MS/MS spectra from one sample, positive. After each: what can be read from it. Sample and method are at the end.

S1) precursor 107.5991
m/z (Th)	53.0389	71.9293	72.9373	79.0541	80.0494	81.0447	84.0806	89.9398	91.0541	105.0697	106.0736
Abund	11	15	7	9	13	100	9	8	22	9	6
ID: Formula: undetermined. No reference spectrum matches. Eluted at 401 s.

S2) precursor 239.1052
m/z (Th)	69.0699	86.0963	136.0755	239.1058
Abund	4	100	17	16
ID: Ranked ion formulas (unconfirmed): C8H19N2O4S+ (score 0.58, explains 76%). If right, neutral C8H18N2O4S, [M+H]+. Under C8H19N2O4S+: assigned ions: 136.0755 C8H10NO+, 86.0963 C5H12N+. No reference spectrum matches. Eluted at 403 s.

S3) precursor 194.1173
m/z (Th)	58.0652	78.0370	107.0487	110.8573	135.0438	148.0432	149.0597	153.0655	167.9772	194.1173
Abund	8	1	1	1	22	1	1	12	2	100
assignment	C3H8N+	-	C7H7O+ (C4H9NO lost)	-	C8H7O2+ (C3H9N lost)	-	C9H9O2+ (C2H7N lost)	-	-	C11H16NO2+ (precursor)
ID: Tentatively (4-carboxyphenyl)methyl-trimethylazanium, C[N+](C)(C)Cc1ccc(C(=O)O)cc1 (C11H16NO2, [M]+). (p = 0.54). Eluted at 403 s.
Structure candidates for C11H16NO2 [M]+, most likely first: (4-carboxyphenyl)methyl-trimethylazanium, C[N+](C)(C)Cc1ccc(C(=O)O)cc1, p=0.54; (3-carboxyphenyl)methyl-trimethylazanium, C[N+](C)(C)Cc1cccc(C(=O)O)c1, p=0.06; other, p=0.40

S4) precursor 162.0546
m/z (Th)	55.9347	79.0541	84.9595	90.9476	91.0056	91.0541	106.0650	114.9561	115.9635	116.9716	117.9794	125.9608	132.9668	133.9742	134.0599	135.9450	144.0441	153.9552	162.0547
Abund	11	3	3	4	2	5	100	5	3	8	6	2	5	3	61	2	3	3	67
assignment	-	-	-	-	-	C7H7+ (C2HNO2 lost)	C7H8N+ (C2O2 lost)	-	-	-	-	-	-	-	C8H8NO+ (CO lost)	-	-	-	C9H8NO2+ (precursor)
ID: C9H8NO2+; most likely C9H7NO2 as [M+H]+. No structure assigned. A better scan would help confirm this. (p = 0.92). Eluted at 404 s.
Structure candidates for C9H7NO2 [M+H]+, most likely first: 6-Amino-2H-chromen-2-one, Nc1ccc2oc(=O)ccc2c1, p=0.14; 3-Aminocoumarin, Nc1cc2ccccc2oc1=O, p=0.04; other, p=0.82

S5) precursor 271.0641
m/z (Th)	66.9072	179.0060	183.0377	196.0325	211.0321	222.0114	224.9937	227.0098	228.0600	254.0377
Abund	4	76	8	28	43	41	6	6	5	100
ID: Mass differences fit NH3 to 254.0377, C2H5NO2 to 196.0325. Ranked ion formulas (unconfirmed): C7H12N4NaO6+ (score 0.31, explains 82%). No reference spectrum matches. Eluted at 405 s.

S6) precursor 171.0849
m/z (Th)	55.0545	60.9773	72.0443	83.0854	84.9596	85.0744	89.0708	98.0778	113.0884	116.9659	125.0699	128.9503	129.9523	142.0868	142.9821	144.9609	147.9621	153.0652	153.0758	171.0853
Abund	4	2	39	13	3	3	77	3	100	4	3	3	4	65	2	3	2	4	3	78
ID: By mass alone: 89.0708 C3H9N2O+, 83.0854 C6H11+, 72.0443 C3H6NO+. Formula: undetermined. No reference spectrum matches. Eluted at 406 s.

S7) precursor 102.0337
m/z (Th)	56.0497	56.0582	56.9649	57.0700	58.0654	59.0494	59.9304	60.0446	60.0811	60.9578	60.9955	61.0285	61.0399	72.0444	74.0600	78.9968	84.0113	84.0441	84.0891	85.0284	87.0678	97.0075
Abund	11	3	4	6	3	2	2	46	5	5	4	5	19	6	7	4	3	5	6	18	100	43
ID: Best ion formula, uncertain: C7H4N+. This ion alone may not settle the call. Some main peaks are unassigned, so the spectrum may be mixed. Eluted at 415 s.

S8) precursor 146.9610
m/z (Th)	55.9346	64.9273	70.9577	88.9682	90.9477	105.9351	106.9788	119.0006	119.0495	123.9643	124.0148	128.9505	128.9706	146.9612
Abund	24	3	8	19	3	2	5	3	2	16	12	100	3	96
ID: Likely inorganic or metal-containing ion. (p = 0.80). Eluted at 420 s.

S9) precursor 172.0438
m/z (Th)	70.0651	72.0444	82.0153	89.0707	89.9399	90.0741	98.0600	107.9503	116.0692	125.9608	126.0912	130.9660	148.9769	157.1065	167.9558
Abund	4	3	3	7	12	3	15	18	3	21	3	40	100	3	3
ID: By mass alone: 98.0600 C5H8NO+. Formula: undetermined. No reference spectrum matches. Eluted at 426 s.

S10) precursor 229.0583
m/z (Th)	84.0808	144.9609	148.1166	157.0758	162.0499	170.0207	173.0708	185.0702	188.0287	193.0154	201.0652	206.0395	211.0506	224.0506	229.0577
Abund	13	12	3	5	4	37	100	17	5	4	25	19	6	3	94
assignment	-	-	-	-	-	C8H5NNaO2+ (C2H5NO lost)	-	-	-	-	-	-	-	-	C10H10N2NaO3+ (precursor)
ID: Best ion formula, uncertain: C10H10N2NaO3+. This ion alone may not settle the call. (p = 0.83). Eluted at 427 s.

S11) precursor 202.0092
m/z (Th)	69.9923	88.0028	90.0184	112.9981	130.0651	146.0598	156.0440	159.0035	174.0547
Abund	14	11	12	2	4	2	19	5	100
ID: Best ion formula, uncertain: C5H4N3O6+. The call may need more than this one scan. Some main peaks are unassigned, so the spectrum may be mixed. Eluted at 428 s.

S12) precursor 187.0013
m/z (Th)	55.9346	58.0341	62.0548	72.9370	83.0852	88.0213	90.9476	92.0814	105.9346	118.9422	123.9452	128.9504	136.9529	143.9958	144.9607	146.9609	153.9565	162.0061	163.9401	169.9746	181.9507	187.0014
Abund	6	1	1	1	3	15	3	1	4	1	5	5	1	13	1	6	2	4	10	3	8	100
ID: Likely inorganic or metal-containing ion. (p = 0.80). Eluted at 429 s.

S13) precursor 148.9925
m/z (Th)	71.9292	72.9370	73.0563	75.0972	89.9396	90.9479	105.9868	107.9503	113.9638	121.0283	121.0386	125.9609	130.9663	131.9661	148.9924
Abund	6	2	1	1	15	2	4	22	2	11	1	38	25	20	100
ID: Likely inorganic or metal-containing ion. (p = 0.80). Eluted at 431 s.

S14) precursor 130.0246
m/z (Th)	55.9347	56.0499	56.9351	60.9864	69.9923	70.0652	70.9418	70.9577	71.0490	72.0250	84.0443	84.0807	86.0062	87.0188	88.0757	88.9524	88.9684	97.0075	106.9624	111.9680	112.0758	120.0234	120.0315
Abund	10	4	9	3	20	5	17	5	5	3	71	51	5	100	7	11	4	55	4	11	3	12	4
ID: C3H4N3O3+; most likely C3H3N3O3 as [M+H]+. No structure assigned. Some main peaks are unassigned, so the spectrum may be mixed. Eluted at 432 s.

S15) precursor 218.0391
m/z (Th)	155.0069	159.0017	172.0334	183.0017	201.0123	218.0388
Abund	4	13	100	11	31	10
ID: Best ion formula, uncertain: C9H11ClNO3+. The selected precursor is its M+2 isotope peak. Eluted at 439 s.

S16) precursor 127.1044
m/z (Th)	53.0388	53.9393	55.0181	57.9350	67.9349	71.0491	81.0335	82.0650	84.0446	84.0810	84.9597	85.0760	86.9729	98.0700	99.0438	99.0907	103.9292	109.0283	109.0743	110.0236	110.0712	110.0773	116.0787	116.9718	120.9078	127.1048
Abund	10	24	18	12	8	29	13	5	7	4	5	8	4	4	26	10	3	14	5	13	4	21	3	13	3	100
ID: Mass differences fit NH3 to 110.0773. Formula: undetermined. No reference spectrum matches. Eluted at 439 s.

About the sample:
Organism: Homo sapiens
Method: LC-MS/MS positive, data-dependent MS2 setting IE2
Material: serum
Project: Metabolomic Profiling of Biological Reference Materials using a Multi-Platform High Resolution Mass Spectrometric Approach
